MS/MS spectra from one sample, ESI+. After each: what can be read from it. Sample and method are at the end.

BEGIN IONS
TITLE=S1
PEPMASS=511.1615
511.1622 77 C18H32NaO15+ (precursor)
496.9673 5
367.1139 5
366.1104 10
365.2619 5
365.1059 100 C12H22NaO11+
351.2026 5
337.9811 5
312.2082 5
309.9682 6
305.1343 4
305.0779 5
298.0143 8
297.0514 5
293.0664 5
292.9615 7
287.9913 8
279.0372 23 C9H11O10+
278.0114 5
277.0090 5
269.0097 8
261.0309 20
254.9115 5
247.0734 8
226.1192 6
203.0562 5 C8H11O6+
189.0093 4
186.9688 7
184.0149 6
176.1186 5
173.0157 6
161.0025 5
144.0671 5
143.0017 7
111.0698 6
END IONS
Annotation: C18H32NaO15+; most likely C18H32O15 as [M+Na]+. No structure assigned. Class: Organooxygen compounds. (p = 0.81). tR 0.8 min.

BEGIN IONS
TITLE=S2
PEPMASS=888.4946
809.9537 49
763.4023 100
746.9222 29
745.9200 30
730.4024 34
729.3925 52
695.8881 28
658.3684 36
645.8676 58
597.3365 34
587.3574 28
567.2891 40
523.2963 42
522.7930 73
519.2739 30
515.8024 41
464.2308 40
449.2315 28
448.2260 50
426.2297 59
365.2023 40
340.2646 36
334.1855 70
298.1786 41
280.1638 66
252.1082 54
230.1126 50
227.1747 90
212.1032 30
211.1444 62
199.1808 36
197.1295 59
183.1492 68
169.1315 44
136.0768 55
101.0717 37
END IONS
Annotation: Small ions: 136.0768 C8H10NO+, 101.0717 C4H9N2O+. Commonly read as 136.0768 (tyrosine immonium), though other structures fit. Formula: undetermined. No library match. tR 3.9 min.

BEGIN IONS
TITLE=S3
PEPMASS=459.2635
459.2607 10 C21H39N4O5S+ (precursor)
449.8637 2
411.2704 5
354.2486 2
329.2237 5
329.1707 8
328.2230 38 C16H30N3O4+
328.1682 31 C15H26N3O3S+
310.2093 3
310.1694 2
300.1743 3
282.1697 3
280.1634 11
265.9885 2
251.1558 2
244.9940 2
234.1620 2
232.1831 3
231.1717 22 C11H23N2O3+
231.0902 2
229.1003 21 C10H17N2O2S+
219.9155 2
215.1394 3
212.0777 4
202.1084 4
201.1043 27
198.1313 7
197.1285 63 C10H17N2O2+
185.1036 2
181.0963 20
170.1372 12
169.1327 100
153.1052 2
132.1046 3
105.0572 7
104.0531 27 C4H10NS+
END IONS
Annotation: C21H39N4O5S+; most likely C21H38N4O5S as [M+H]+. No structure assigned. Class: Carboxylic acids and derivatives. (p = 0.98). tR 3.4 min.
Chance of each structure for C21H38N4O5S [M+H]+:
CSCCC(N)C(=O)N1CCCC1C(=O)NC(C(=O)NC(CC(C)C)C(=O)O)C(C)C (in silico), p=14%
CCC(C)C(NC(=O)C(NC(=O)C1CCCN1C(=O)C(N)CCSC)C(C)C)C(=O)O (in silico), p=9%
other, p=77%

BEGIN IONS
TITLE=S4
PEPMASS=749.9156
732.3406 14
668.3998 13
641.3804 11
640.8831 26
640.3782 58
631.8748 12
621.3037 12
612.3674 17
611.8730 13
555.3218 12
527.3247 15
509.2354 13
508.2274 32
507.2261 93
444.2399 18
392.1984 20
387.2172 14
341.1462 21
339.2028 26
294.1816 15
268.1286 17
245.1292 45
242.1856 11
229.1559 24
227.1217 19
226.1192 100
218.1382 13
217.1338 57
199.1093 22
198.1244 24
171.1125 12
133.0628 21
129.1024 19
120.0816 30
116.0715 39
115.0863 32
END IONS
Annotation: Small ions: 120.0816 C8H10N+, 116.0715 C5H10NO2+, 115.0863 C5H11N2O+. Commonly read as 120.0816 (phenylalanine immonium), though other structures fit. Formula: undetermined. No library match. tR 4.2 min.

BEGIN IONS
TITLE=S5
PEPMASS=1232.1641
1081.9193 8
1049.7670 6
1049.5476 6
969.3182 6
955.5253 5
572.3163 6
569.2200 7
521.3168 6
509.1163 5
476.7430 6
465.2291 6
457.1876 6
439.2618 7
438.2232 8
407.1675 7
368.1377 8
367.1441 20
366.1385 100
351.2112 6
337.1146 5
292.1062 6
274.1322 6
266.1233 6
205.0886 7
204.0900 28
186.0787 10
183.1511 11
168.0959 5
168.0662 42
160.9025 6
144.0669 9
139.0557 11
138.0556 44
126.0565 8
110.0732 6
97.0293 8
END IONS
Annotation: Small ions: 144.0669 C6H10NO3+, 138.0556 C7H8NO2+, 97.0293 C5H5O2+. Formula: undetermined. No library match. tR 4.2 min.

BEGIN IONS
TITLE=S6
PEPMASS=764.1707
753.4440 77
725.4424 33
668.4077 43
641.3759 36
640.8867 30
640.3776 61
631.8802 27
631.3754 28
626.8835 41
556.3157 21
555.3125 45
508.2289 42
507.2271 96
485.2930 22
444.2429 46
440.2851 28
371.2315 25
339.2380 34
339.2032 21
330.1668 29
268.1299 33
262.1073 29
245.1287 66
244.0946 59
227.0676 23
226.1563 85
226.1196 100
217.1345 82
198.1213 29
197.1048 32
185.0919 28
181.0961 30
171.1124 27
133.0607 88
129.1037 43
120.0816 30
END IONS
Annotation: Small ions: 120.0816 C8H10N+. Commonly read as 120.0816 (phenylalanine immonium), though other structures fit. Formula: undetermined. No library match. tR 4.2 min.

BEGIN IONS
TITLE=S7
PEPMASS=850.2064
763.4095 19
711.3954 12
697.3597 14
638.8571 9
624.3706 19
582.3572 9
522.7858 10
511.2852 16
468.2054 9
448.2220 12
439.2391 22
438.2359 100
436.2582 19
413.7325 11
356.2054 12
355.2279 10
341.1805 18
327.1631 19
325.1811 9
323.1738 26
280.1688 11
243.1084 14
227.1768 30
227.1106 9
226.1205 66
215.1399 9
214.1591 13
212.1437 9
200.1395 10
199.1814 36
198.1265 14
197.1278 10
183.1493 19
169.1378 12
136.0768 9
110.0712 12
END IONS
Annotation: Small ions: 136.0768 C8H10NO+, 110.0712 C5H8N3+. Formula: undetermined. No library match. tR 4.2 min.

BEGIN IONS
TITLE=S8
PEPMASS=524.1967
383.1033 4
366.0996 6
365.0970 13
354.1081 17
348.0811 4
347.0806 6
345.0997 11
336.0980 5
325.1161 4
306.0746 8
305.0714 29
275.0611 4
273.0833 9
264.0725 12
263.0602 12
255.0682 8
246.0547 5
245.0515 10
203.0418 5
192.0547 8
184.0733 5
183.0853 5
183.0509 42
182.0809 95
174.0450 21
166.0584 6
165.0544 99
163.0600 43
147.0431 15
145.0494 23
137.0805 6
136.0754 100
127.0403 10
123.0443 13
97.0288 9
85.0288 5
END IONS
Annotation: Small ions: 127.0403 C6H7O3+, 97.0288 C5H5O2+. Formula: undetermined. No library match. tR 0.4 min.

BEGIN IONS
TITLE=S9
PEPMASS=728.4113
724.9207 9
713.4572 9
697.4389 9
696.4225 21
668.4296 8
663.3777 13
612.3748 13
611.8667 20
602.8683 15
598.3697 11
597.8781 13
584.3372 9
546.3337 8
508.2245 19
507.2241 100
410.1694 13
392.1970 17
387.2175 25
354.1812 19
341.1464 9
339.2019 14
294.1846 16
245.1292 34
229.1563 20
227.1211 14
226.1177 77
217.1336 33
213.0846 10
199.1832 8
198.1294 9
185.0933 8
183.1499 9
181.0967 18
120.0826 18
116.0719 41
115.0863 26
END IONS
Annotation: Small ions: 116.0719 C5H10NO2+, 115.0863 C5H11N2O+. Formula: undetermined. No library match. tR 4.3 min.

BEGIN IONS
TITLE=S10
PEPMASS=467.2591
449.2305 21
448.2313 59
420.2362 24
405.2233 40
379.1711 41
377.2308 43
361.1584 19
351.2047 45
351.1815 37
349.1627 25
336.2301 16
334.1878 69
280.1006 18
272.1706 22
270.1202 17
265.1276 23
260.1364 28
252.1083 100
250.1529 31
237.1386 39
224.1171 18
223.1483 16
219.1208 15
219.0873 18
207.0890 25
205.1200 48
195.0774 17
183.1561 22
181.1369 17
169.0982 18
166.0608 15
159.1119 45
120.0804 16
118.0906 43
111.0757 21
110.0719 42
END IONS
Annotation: Small ions: 120.0804 C8H10N+. Commonly read as 120.0804 (phenylalanine immonium), though other structures fit. Formula: undetermined. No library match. tR 3.1 min.

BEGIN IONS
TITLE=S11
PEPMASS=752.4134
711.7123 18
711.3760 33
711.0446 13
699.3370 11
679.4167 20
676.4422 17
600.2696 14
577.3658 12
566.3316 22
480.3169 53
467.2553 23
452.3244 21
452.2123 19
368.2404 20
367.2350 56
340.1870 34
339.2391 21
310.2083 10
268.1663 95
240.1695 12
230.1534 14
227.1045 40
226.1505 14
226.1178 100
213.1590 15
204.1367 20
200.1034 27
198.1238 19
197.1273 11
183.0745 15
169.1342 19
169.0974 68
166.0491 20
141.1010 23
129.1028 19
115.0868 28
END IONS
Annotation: Small ions: 129.1028 C6H13N2O+, 115.0868 C5H11N2O+. Formula: undetermined. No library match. tR 3.7 min.

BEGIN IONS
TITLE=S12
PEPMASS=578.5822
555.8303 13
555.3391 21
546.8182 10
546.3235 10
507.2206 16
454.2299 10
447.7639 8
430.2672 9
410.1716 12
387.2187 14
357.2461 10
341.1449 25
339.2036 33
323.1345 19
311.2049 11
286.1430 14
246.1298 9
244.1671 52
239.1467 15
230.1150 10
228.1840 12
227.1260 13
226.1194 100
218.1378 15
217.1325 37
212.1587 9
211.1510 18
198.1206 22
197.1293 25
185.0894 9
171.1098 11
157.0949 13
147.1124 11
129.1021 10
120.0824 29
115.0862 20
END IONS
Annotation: Small ions: 147.1124 C6H15N2O2+, 115.0862 C5H11N2O+. Formula: undetermined. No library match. tR 4.0 min.

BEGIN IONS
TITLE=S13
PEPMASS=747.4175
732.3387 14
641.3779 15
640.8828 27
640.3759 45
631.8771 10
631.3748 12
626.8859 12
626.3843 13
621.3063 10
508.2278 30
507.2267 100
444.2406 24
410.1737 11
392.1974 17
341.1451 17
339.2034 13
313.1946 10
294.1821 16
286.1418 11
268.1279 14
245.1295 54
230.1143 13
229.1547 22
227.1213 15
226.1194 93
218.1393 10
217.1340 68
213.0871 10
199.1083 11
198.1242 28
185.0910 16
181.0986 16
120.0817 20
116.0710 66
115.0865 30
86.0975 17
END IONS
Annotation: Small ions: 120.0817 C8H10N+, 116.0710 C5H10NO2+, 115.0865 C5H11N2O+, 86.0975 C5H12N+. Commonly read as 120.0817 (phenylalanine immonium), 86.0975 (leucine or isoleucine immonium), though other structures fit. Formula: undetermined. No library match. tR 4.3 min.

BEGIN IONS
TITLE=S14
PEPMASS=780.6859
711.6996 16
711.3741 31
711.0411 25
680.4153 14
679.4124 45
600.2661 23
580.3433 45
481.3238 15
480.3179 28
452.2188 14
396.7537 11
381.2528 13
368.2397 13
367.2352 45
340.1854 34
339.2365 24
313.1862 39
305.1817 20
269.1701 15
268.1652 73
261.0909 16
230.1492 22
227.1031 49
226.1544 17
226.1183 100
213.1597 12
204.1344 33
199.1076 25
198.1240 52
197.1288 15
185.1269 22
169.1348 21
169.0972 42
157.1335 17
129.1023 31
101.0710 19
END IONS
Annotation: Small ions: 169.1348 C9H17N2O+, 101.0710 C4H9N2O+. Formula: undetermined. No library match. tR 3.8 min.

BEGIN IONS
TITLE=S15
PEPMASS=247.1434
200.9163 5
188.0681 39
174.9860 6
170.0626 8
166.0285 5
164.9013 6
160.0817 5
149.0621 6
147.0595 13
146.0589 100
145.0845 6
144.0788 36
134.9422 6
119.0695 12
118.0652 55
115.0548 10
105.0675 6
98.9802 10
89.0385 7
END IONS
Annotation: Ion formula probably C14H19N2O2+. A better scan would help confirm this. tR 1.3 min.

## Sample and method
Sample origin: Homo sapiens
Mass spectrometer: maXis
Material: breast milk
Method: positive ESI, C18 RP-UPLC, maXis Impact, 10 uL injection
Extract: methanol-water (4:1)
Clinical group: healthy
MassIVE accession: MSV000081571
